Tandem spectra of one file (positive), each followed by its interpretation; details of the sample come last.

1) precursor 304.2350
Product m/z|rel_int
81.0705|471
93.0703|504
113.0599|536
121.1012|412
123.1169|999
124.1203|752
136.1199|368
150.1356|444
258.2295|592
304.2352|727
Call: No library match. Formula: undetermined. Mass differences fit CH2O2 to 258.2295. By mass alone: 123.1169 C9H15+, 121.1012 C9H13+, 93.0703 C7H9+, 81.0705 C6H9+. tR 457 s.

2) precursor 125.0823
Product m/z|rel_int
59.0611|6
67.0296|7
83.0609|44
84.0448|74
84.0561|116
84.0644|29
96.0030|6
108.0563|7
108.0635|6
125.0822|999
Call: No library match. Formula: undetermined. By mass alone: 84.0448 C4H6NO+, 83.0609 C4H7N2+, 67.0296 C3H3N2+, 59.0611 C2H7N2+. tR 458 s.

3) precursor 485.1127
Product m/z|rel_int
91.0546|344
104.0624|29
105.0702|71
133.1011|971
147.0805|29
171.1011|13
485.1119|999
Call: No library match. Formula candidates: C17H25O16+, score 0.46; C21H25O11S+, score 0.10. By mass alone: 133.1011 C10H13+, 105.0702 C8H9+, 91.0546 C7H7+. tR 459 s.

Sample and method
Acquired on: Q Exactive Plus
Material: backyard soil
State: OK
Setting: city: Harrah
Extract: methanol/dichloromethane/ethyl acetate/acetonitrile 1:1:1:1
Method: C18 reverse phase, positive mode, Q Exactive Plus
Study: Universtiy of Oklahoma USA soils 2019
MassIVE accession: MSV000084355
